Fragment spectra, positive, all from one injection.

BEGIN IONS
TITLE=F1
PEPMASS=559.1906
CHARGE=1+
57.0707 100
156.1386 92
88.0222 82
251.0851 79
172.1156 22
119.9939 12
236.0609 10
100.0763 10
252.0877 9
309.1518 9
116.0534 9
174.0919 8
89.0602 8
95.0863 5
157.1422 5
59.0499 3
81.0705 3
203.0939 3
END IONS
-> Fragments with one fitting formula: 100.0763 C5H10NO+, 89.0602 C4H9O2+, 57.0707 C4H9+. No formula scored well. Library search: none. tR 1869 s.

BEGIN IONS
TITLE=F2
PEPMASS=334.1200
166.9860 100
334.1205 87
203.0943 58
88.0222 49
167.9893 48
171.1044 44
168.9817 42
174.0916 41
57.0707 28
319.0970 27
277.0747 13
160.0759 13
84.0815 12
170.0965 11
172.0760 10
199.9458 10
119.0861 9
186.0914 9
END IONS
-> Fragments with one fitting formula: 119.0861 C9H11+, 84.0815 C5H10N+, 57.0707 C4H9+. No formula scored well. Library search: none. tR 1869 s.

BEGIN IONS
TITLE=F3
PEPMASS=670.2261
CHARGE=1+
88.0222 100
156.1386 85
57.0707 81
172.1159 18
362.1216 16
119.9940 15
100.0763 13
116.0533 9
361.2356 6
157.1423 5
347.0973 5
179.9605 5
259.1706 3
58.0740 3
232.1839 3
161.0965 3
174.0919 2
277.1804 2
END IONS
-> Fragments with one fitting formula: 100.0763 C5H10NO+, 57.0707 C4H9+. No formula scored well. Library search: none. tR 1870 s.

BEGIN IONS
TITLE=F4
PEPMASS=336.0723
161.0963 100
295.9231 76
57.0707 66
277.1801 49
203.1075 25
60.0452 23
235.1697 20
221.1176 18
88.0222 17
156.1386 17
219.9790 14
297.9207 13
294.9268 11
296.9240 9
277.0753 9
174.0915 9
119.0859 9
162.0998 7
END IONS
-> Fragments with one fitting formula: 119.0859 C9H11+, 60.0452 C2H6NO+, 57.0707 C4H9+. No formula scored well. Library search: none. tR 1870 s.

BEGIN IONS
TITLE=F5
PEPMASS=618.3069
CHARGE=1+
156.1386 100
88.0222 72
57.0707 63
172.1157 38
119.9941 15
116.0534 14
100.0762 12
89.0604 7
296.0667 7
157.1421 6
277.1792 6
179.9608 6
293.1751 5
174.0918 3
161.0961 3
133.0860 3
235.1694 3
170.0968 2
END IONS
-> Fragments with one fitting formula: 100.0762 C5H10NO+, 89.0604 C4H9O2+, 57.0707 C4H9+. Tentative formulas, best first: C28H48N3O10S+ (89% of fragment height). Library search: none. tR 1871 s.

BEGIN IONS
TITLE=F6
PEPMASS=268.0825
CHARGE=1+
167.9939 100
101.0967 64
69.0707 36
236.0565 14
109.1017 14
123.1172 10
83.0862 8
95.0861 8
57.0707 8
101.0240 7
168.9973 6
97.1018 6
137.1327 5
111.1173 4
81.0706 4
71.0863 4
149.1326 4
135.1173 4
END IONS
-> Precursor loses CH4O to 236.0565. Fragments with one fitting formula: 109.1017 C8H13+, 83.0862 C6H11+, 69.0707 C5H9+. Tentative formulas, best first: C13H18NOS2+ (89% of fragment height); C12H14NO6+ (76% of fragment height). If right, neutral C13H17NOS2, [M+H]+. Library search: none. tR 1871 s.

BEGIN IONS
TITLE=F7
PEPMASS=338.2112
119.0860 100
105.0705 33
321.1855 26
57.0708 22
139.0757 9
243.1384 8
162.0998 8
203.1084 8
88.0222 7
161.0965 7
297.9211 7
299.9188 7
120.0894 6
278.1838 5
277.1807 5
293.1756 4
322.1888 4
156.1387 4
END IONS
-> Precursor loses NH3 to 321.1855. Best ion formula, uncertain: C22H28NO2+. Confidence 0.81. tR 1871 s.

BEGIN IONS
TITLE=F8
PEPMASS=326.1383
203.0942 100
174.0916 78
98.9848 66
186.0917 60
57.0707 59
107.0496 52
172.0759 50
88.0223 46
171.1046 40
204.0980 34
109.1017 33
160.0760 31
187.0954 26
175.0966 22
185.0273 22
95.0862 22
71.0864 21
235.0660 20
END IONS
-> Fragments with one fitting formula: 109.1017 C8H13+, 107.0496 C7H7O+, 57.0707 C4H9+. No formula scored well. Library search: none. tR 1871 s.

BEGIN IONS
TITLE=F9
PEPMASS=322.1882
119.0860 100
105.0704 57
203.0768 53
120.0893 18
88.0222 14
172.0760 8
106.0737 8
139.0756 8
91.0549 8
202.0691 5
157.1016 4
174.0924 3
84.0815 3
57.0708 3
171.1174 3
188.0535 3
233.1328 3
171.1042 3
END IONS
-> Fragments with one fitting formula: 119.0860 C9H11+, 105.0704 C8H9+, 91.0549 C7H7+. No formula scored well. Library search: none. tR 1872 s.

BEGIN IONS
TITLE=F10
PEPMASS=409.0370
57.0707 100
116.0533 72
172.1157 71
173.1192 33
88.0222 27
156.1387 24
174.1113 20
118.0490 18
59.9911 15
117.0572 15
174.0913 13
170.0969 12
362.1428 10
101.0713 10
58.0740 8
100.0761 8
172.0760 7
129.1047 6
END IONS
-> Fragments with one fitting formula: 101.0713 C4H9N2O+, 100.0761 C5H10NO+, 57.0707 C4H9+. No formula scored well. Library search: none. tR 1872 s.

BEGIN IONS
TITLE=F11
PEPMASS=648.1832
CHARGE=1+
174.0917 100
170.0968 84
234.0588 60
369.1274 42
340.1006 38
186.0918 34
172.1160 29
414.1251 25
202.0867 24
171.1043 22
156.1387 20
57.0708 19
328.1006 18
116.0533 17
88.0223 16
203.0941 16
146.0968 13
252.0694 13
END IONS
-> [M+H]+ of C33H33N3O7S2; a weak lead is N,o-didansyl-tyrosine, CN(C)c1cccc2c(S(=O)(=O)NC(Cc3ccc(OS(=O)(=O)c4cccc5c(N(C)C)cccc45)cc3)C(=O)O)cccc12 or something close to it. Class: Carboxylic acids and derivatives. Confidence 0.52. tR 1873 s.
Structure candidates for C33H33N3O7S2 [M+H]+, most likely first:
- N,o-didansyl-tyrosine, CN(C)c1cccc2c(S(=O)(=O)NC(Cc3ccc(OS(=O)(=O)c4cccc5c(N(C)C)cccc45)cc3)C(=O)O)cccc12 0.41
- CN(C)c1cccc2c(S(=O)(=O)N(C(Cc3ccc(O)cc3)C(=O)O)S(=O)(=O)c3cccc4c(N(C)C)cccc34)cccc12 0.13
- none of these 0.46

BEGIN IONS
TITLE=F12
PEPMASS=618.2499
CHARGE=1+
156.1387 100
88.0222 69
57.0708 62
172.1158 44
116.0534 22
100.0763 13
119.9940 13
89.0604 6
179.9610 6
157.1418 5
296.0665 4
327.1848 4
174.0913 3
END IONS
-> Fragments with one fitting formula: 100.0763 C5H10NO+, 89.0604 C4H9O2+, 57.0708 C4H9+. No formula scored well. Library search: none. tR 1873 s.

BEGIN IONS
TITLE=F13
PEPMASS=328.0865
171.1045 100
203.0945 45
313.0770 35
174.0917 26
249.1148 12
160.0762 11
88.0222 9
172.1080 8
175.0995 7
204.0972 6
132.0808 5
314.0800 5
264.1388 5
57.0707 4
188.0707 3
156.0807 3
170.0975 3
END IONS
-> Fragments with one fitting formula: 132.0808 C9H10N+. Tentative formulas, best first: C14H18NO6S+ (74% of fragment height). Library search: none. tR 1873 s.

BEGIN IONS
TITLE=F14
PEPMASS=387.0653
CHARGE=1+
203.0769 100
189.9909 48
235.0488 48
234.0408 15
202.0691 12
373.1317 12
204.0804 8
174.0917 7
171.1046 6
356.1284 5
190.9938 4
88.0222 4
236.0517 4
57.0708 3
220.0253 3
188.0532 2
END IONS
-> Tentative formulas, best first: C18H15N2O6S+ (78% of fragment height). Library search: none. tR 1874 s.

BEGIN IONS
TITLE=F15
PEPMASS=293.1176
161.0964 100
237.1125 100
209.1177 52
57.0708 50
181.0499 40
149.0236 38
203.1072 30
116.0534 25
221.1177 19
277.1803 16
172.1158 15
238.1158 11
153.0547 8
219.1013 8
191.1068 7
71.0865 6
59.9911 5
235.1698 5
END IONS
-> Fragments with one fitting formula: 71.0865 C5H11+, 57.0708 C4H9+. No formula scored well. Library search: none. tR 1874 s.

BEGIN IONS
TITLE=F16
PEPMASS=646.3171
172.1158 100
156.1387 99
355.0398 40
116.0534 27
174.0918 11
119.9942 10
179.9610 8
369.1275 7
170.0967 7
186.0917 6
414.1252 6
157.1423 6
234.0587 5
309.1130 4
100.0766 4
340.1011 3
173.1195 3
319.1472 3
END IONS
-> Tentative formulas, best first: C33H48N3O8S+ (89% of fragment height). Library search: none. tR 1874 s.

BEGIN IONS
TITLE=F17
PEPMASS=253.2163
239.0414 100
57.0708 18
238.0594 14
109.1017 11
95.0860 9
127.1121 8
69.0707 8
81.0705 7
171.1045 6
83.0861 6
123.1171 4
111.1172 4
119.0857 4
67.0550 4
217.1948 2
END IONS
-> Ion formula C16H29O2+; adduct and structure open. Some main peaks are unassigned, so the spectrum may be mixed. tR 1874 s.

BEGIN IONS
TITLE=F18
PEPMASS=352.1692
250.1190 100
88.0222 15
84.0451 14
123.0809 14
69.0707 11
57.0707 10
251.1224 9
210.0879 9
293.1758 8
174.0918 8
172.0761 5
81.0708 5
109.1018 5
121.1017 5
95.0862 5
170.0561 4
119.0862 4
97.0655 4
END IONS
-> Fragments with one fitting formula: 123.0809 C8H11O+, 84.0451 C4H6NO+, 69.0707 C5H9+. Tentative formulas, best first: C17H26N3O3S+ (93% of fragment height). If right, neutral C17H25N3O3S, [M+H]+. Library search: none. tR 1874 s.

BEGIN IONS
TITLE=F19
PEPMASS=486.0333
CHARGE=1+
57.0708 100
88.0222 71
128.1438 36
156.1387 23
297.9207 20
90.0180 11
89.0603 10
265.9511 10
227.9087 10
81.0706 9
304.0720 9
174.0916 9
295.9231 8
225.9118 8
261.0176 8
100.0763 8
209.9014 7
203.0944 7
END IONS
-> Fragments with one fitting formula: 128.1438 C8H18N+, 89.0603 C4H9O2+, 57.0708 C4H9+. No formula scored well. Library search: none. tR 1875 s.

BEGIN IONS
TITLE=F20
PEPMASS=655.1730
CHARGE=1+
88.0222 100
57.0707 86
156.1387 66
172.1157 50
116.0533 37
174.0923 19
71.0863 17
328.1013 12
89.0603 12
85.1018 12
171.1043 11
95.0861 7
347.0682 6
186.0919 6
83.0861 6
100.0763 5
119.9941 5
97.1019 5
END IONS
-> Fragments with one fitting formula: 89.0603 C4H9O2+, 71.0863 C5H11+, 57.0707 C4H9+. Tentative formulas, best first: C33H32N2NaO9S+ (96% of fragment height). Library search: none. tR 1875 s.

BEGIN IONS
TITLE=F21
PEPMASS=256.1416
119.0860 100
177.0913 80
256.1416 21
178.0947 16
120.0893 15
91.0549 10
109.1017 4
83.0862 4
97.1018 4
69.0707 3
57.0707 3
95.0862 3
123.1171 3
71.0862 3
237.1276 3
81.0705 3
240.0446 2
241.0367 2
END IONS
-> C17H19O2+; most likely C17H18O2 as [M+H]+. No structure assigned. What was isolated is the M+1 isotope of that ion. Confidence 0.91. tR 1875 s.

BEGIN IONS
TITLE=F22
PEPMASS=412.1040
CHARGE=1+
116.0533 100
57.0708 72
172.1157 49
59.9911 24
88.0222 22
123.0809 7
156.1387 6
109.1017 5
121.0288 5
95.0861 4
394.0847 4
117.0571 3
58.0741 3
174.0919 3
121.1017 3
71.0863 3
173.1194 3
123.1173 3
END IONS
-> Best ion formula, uncertain: C22H22NO3S2+. Another ion of the same compound would help confirm this. Confidence 0.74. tR 1876 s.

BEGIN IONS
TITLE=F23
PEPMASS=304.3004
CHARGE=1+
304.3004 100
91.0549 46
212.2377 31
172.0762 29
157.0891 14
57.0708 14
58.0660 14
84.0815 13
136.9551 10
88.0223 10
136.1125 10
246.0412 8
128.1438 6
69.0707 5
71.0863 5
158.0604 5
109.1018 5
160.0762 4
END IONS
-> [M]+ of C21H38N; probably Benzododecinium, CCCCCCCCCCCC[N+](C)(C)Cc1ccccc1 or a near isomer. Class: Benzene and substituted derivatives. Confidence 0.77. tR 1877 s.
Structure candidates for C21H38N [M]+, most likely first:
- Benzododecinium, CCCCCCCCCCCC[N+](C)(C)Cc1ccccc1 0.77
- benzyl-dodecan-2-yl-dimethylazanium, CCCCCCCCCCC(C)[N+](C)(C)Cc1ccccc1 0.03
- none of these 0.20

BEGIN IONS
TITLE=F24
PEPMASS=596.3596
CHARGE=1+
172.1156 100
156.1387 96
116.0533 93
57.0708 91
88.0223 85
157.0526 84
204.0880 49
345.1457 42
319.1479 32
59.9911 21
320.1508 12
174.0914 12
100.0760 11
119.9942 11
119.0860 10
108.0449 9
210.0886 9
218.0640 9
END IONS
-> Fragments with one fitting formula: 119.0860 C9H11+, 100.0760 C5H10NO+, 57.0708 C4H9+. No formula scored well. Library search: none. tR 1877 s.

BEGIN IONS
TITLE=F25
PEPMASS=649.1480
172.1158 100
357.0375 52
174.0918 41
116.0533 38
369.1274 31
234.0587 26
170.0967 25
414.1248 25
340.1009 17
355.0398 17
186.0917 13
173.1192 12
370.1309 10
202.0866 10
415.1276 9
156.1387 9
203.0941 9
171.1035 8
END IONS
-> No formula scored well. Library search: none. tR 1877 s.

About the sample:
Source given for the study: environmental samples
Sample metadata: method: amino acid targeted analysis; material: fracking fluid
Dataset: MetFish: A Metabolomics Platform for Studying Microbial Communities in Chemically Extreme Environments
